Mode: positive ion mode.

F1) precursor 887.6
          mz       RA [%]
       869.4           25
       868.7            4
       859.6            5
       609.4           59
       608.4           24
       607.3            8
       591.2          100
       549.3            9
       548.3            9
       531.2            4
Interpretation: Best ion formula, uncertain: C55H75N4O6+. This spectrum alone may not be enough to confirm it. RT 3171 s. Energy setting: 35.

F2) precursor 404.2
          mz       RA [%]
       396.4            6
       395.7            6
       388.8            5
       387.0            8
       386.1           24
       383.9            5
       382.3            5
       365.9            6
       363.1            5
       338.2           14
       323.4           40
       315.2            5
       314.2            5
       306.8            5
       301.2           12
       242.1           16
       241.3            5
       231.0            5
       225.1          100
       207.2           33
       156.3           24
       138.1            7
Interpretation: Best ion formula, uncertain: C19H34NO8+. This spectrum alone may not be enough to confirm it. RT 1171 s. Energy setting: 35.

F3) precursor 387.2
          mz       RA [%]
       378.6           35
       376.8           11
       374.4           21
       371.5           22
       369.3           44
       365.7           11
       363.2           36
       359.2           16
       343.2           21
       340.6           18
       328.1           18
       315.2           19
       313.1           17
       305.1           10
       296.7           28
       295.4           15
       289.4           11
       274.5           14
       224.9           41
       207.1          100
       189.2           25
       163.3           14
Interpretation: Best ion formula, uncertain: C19H31O8+. This spectrum alone may not be enough to confirm it. RT 1172 s. Energy setting: 35.

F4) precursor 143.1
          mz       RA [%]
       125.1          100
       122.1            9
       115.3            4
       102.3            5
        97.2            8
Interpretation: Best ion formula, uncertain: C7H15N2O+. This spectrum alone may not be enough to confirm it. RT 818 s. Energy setting: 35.

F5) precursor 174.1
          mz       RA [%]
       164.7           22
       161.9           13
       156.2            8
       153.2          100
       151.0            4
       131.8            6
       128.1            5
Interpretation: Best ion formula, uncertain: C9H20NS+. This spectrum alone may not be enough to confirm it. RT 707 s. Energy setting: 35.

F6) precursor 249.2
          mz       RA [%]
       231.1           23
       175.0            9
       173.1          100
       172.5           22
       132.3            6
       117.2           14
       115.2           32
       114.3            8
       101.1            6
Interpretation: Best ion formula, uncertain: C13H29O4+. This spectrum alone may not be enough to confirm it. RT 519 s. Energy setting: 35.

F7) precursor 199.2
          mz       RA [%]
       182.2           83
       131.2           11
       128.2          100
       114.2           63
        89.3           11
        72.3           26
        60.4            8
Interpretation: Best ion formula, uncertain: C10H23N4+. This spectrum alone may not be enough to confirm it. RT 707 s. Energy setting: 35.

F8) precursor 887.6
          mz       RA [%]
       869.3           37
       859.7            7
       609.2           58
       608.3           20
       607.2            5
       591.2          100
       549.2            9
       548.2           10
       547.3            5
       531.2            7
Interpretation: Best ion formula, uncertain: C55H75N4O6+. This spectrum alone may not be enough to confirm it. RT 3061 s. Energy setting: 35.

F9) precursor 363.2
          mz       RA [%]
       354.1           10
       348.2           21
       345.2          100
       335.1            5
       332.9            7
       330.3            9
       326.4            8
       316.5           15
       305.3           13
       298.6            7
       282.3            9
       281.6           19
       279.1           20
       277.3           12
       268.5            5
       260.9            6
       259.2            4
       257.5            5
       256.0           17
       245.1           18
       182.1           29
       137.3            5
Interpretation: Best ion formula, uncertain: C18H23N2O6+. This spectrum alone may not be enough to confirm it. RT 726 s. Energy setting: 35.

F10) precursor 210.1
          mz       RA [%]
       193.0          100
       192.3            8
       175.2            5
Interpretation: Best ion formula, uncertain: C6H12NO7+. This spectrum alone may not be enough to confirm it. RT 531 s. Energy setting: 35.

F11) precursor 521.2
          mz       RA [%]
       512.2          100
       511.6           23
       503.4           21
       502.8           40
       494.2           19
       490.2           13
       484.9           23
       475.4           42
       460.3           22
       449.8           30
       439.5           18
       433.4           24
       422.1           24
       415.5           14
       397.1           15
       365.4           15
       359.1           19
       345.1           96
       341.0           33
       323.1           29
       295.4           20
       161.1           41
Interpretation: Best ion formula, uncertain: C26H33O11+. This spectrum alone may not be enough to confirm it. RT 1132 s. Energy setting: 35.

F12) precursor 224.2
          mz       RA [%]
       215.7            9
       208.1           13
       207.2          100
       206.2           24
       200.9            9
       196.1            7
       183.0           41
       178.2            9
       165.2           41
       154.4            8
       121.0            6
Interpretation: Best ion formula, uncertain: C10H26NO4+. This spectrum alone may not be enough to confirm it. RT 668 s. Energy setting: 35.

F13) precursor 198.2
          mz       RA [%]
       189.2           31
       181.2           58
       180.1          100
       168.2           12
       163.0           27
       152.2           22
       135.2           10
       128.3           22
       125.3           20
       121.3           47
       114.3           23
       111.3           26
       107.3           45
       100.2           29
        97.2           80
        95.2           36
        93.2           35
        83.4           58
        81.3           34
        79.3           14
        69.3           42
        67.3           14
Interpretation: Best ion formula, uncertain: C12H24NO+. This spectrum alone may not be enough to confirm it. The spectrum may be mixed. RT 571 s. Energy setting: 35.

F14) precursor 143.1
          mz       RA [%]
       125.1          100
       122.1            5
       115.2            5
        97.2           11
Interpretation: Best ion formula, uncertain: C7H15N2O+. This spectrum alone may not be enough to confirm it. RT 583 s. Energy setting: 35.

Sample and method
Species named by the depositors: Spinacia oleracea
Acquired on: LTQ-FT (Thermo Fisher Scientific)
Run details: tissue: leaf; organism: Spinacia oleracea; cultivar: Nihon
Data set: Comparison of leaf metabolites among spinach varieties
